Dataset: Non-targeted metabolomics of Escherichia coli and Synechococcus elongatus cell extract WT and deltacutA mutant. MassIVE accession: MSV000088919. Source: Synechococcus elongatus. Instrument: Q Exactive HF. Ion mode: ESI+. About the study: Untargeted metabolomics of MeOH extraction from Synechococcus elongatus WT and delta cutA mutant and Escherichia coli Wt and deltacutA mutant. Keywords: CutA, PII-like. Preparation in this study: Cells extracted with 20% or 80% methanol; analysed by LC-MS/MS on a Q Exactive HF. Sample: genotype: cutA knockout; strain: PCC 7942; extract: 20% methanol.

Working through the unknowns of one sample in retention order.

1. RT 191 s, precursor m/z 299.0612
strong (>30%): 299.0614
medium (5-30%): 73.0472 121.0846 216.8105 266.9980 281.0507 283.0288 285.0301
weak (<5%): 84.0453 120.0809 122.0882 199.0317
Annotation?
Reads as metal adduct ion. This scan alone may not settle the call.

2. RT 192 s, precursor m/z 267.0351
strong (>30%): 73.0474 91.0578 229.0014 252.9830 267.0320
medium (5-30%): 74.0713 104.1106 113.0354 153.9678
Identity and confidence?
Reads as metal adduct ion. This scan alone may not settle the call.

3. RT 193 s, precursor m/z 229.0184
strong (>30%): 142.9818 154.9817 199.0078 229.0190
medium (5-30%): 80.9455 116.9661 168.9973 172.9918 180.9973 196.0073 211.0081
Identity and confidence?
Precursor loses H2O to 211.0081, CH2O to 199.0078, C2H4O2 to 168.9973. No confident formula. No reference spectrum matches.

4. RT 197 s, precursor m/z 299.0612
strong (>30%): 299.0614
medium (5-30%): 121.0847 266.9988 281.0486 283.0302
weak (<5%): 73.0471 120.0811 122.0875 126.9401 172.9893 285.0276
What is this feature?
Reads as metal adduct ion.

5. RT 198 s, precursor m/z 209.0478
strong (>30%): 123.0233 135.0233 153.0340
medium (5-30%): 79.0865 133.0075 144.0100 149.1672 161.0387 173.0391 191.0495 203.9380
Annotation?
Reads as calcium adduct ion (CaC9H13O3+).

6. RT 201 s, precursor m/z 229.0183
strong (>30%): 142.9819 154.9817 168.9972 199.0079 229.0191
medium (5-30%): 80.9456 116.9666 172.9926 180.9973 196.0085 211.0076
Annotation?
Precursor loses H2O to 211.0076, CH2O to 199.0079, C2H4O2 to 168.9972. No confident formula. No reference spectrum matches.

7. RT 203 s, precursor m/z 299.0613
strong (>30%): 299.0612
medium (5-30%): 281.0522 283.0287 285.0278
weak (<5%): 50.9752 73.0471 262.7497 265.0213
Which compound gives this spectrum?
Reads as metal adduct ion.

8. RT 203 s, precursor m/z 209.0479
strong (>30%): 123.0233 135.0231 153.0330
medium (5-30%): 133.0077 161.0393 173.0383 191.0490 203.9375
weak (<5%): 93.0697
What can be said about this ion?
Reads as calcium adduct ion (CaC9H13O3+).

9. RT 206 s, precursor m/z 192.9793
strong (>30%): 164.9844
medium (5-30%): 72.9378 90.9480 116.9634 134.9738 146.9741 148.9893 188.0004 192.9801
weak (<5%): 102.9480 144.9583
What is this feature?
Reads as inorganic or metal-containing ion.

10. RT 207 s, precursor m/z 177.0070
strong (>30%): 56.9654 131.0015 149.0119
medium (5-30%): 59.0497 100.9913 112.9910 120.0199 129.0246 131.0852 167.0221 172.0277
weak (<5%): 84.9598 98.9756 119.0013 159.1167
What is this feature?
Reads as calcium adduct ion (CaC4H9O5+).

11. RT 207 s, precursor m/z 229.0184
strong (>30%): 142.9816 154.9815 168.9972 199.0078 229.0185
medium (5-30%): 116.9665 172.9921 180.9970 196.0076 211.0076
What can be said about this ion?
Precursor loses H2O to 211.0076, CH2O to 199.0078, C2H4O2 to 168.9972. No confident formula. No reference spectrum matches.

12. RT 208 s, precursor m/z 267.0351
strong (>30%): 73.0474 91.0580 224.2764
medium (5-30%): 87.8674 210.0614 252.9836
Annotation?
Reads as siloxane background ion. This scan alone may not settle the call.

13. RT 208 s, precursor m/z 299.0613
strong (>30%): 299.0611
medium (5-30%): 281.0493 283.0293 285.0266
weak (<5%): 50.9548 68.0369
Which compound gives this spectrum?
Reads as metal adduct ion. This scan alone may not settle the call.

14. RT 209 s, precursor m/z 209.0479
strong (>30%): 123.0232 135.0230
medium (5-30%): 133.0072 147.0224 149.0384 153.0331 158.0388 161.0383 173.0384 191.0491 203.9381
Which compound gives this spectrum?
Reads as calcium adduct ion (CaC9H13O3+).

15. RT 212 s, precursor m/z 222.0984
strong (>30%): 165.0644 [C6H7N5O+•]
medium (5-30%): 166.0722 [C6H8N5O+] 222.0983 [C9H12N5O2+ (precursor)]
Best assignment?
[M+H]+ of C9H11N5O2; best candidate, uncertain: Isosepiapterin, CCC(=O)C1=Nc2c([nH]c(N)nc2=O)NC1. Likely class: Pteridines and derivatives.
Possible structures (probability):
- 54% Isosepiapterin, CCC(=O)C1=Nc2c([nH]c(N)nc2=O)NC1 as [M+H]+
- 3% Dihydrobiopterin, CC(O)C(O)C1=Nc2c([nH]c(N)nc2=O)NC1 as [M+H-H2O]+
- 43% not listed

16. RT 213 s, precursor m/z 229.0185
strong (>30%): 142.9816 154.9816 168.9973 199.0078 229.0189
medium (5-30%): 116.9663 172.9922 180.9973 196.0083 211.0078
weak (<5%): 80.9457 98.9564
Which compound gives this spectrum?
Precursor loses H2O to 211.0078, CH2O to 199.0078, C2H4O2 to 168.9973. No confident formula. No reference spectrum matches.

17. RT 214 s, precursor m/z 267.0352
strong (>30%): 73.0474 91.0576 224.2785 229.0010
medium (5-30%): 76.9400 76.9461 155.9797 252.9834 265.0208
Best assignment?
Reads as siloxane background ion. This scan alone may not settle the call.

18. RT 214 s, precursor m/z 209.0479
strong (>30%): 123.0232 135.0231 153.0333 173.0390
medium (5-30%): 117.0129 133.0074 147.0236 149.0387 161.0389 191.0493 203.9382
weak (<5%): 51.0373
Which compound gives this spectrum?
Reads as calcium adduct ion (CaC9H13O3+).

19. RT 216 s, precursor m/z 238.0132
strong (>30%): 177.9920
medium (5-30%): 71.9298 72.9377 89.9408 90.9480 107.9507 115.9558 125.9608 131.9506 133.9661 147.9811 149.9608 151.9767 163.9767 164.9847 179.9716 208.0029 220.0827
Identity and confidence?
Reads as inorganic or metal-containing ion.

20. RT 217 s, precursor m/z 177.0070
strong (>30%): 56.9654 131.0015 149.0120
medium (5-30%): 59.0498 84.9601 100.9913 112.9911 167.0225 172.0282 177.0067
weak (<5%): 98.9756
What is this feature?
Reads as calcium adduct ion (CaC4H9O5+).

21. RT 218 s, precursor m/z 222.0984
strong (>30%): 165.0644 [C6H7N5O+•]
medium (5-30%): 166.0722 [C6H8N5O+] 222.0982 [C9H12N5O2+ (precursor)]
Which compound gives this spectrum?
[M+H]+ of C9H11N5O2; best candidate, uncertain: Isosepiapterin, CCC(=O)C1=Nc2c([nH]c(N)nc2=O)NC1. Likely class: Pteridines and derivatives.
Possible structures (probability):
- 54% Isosepiapterin, CCC(=O)C1=Nc2c([nH]c(N)nc2=O)NC1 as [M+H]+
- 3% Dihydrobiopterin, CC(O)C(O)C1=Nc2c([nH]c(N)nc2=O)NC1 as [M+H-H2O]+
- 43% not listed

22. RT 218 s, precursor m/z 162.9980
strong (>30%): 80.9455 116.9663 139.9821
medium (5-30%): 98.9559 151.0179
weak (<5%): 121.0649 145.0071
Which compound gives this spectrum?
Reads as inorganic or metal-containing ion.

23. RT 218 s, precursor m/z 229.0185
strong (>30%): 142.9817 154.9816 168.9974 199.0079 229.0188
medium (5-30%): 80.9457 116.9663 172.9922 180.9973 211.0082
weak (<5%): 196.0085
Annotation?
Precursor loses H2O to 211.0082, CH2O to 199.0079, C2H4O2 to 168.9974. No confident formula. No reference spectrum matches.

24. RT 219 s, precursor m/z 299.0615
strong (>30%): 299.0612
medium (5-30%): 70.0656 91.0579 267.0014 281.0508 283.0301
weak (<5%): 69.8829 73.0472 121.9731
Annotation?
Reads as metal adduct ion.

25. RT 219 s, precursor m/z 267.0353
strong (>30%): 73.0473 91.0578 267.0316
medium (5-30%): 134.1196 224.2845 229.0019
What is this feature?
Reads as siloxane background ion.
